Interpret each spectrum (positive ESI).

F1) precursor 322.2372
81.0699;3582[C6H9+]  83.0856;1575[C6H11+]  85.1011;2973[C6H13+]  87.0440;3807[C4H7O2+]  89.0596;3943  93.0699;1489[C7H9+]  95.0855;5228[C7H11+]  107.0854;4893[C8H11+]  109.1012;2784[C8H13+]  119.0855;3054[C9H11+]  121.1010;3182[C9H13+]  123.1166;1484[C9H15+]  133.1009;2788  135.0807;1009[C9H11O+]  135.1162;2470[C10H15+]  145.1010;2537  147.1170;1343[C11H15+]  151.0963;3828  151.1108;1187[C10H15O+]  171.1174;1180[C13H15+]  278.1894;9999  281.1954;2273  287.1652;1032  287.1993;3363[C19H27O2+]  304.1688;3083  304.2322;2285  305.2103;4183[C19H29O3+]  305.2707;1056
Annotation: C19H32NO3+; most likely C19H28O3 as [M+NH4]+. No structure assigned. Estimated probability 0.94. Elutes at 10.4 min.

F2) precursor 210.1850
83.0856;1365[C6H11+]  86.9556;922  86.9638;281  109.0648;231[C7H9O+]  119.0864;193  123.1167;292[C9H15+]  128.1067;4924[C7H14NO+]  146.0293;418  150.0661;470  151.0862;297  151.1107;215[C10H15O+]  168.0769;1476  169.0853;254  192.1013;408  210.1848;9999[C13H24NO+ precursor]
Annotation: Composition C13H24NO+; not identified further. This scan alone may not settle the call. Estimated probability 0.98. Elutes at 9.8 min.

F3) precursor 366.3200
81.0699;6540[C6H9+]  83.0855;9868[C6H11+]  85.1011;3906[C6H13+]  86.0599;2188  87.0439;1675[C4H7O2+]  89.0596;1675  93.0698;2530[C7H9+]  95.0853;7993[C7H11+]  97.0647;2273[C6H9O+]  97.1010;9999[C7H13+]  100.0756;3092  103.0751;2090[C5H11O2+]  107.0853;2611[C8H11+]  109.1010;5015[C8H13+]  111.0802;2577[C7H11O+]  111.1166;4965[C8H15+]  114.0912;3430  121.1010;4700[C9H13+]  123.1164;3353[C9H15+]  125.0959;1901[C8H13O+]  128.1067;2092  135.1165;5730[C10H15+]  137.0960;1908[C9H13O+]  147.1012;1902[C7H15O3+]  149.1324;4004[C11H17+]  163.1477;2179[C12H19+]  331.3346;5003  349.3459;7759
Annotation: Composition C19H44NO5+; not identified further. Likely class: Organooxygen compounds. This scan alone may not settle the call. Estimated probability 0.92. Elutes at 11.1 min.

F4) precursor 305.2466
79.0542;729[C6H7+]  80.0497;814  81.0699;3393[C6H9+]  83.0855;1272[C6H11+]  85.1014;652[C6H13+]  89.0596;825  93.0698;2080[C7H9+]  95.0853;2929[C7H11+]  105.0696;645[C8H9+]  107.0853;2988[C8H11+]  109.1011;3640[C8H13+]  119.0852;1792[C9H11+]  121.1010;2695[C9H13+]  123.1167;2264[C9H15+]  133.1008;3020  135.1166;2756[C10H15+]  145.1014;835  147.1164;1227[C11H15+]  149.1322;3222[C11H17+]  177.1637;2278[C13H21+]  189.1641;740[C14H21+]  203.1805;929  245.1532;9999  257.1530;1079  259.2417;6259[C19H31+]  272.1771;3781  287.2363;2900[C20H31O+]  305.2451;9184[C20H33O2+ precursor]
Annotation: C20H33O2+; most likely C20H32O2 as [M+H]+. No structure assigned. Estimated probability 0.84. Elutes at 11.1 min.
Possible structures for C20H32O2 [M+H]+ (probability): Copalic acid, C=C1CCC2C(C)(C)CCCC2(C)C1CCC(C)=CC(=O)O, p=0.30 | 8(14)-Abietenic acid, CC(C)C1C=C2CCC3C(C)(C(=O)O)CCCC3(C)C2CC1, p=0.25 | Dihydroisopimaric acid, CCC1(C)CCC2C(=CCC3C(C)(C(=O)O)CCCC23C)C1, p=0.08 | not listed, p=0.37

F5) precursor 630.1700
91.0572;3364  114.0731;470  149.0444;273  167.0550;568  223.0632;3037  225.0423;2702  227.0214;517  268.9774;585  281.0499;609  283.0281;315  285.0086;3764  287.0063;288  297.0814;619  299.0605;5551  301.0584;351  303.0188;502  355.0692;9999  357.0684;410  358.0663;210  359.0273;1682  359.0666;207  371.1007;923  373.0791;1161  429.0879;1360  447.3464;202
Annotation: Likely siloxane background ion. Estimated probability 0.95. Elutes at 11.0 min.

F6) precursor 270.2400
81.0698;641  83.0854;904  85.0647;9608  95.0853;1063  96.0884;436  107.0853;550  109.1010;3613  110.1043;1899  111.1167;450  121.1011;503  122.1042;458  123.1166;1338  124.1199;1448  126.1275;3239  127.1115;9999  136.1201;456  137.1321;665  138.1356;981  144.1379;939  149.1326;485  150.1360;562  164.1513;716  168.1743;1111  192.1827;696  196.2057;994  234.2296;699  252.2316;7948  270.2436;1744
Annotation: Not annotated. Elutes at 10.5 min.

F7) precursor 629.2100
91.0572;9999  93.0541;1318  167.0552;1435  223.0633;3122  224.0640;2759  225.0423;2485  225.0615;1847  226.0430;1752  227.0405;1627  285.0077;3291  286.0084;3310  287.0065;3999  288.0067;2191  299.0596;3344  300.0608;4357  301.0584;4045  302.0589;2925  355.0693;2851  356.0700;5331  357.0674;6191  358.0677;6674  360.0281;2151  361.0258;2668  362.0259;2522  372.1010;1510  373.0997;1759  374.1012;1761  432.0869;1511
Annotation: Fragments with one fitting formula: 93.0541 C3H9O3+. Elutes at 11.0 min.

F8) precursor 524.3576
95.0853;308  123.0802;495[C8H11O+]  141.0907;1710[C8H13O2+]  153.0544;412[C8H9O3+]  181.0491;988[C9H9O4+]  191.1062;536[C12H15O2+]  197.1532;2676[C12H21O2+]  209.1168;3755[C12H17O3+]  219.1010;404[C13H15O3+]  237.1117;9999[C13H17O4+]  255.1221;829[C13H19O5+]  265.1794;332  293.1738;4741[C17H25O4+]  311.1842;2778[C17H27O5+]  447.3460;245
Annotation: C29H50NO7+; most likely C29H46O7 as [M+NH4]+. No structure assigned. Estimated probability 0.76. Elutes at 10.9 min.
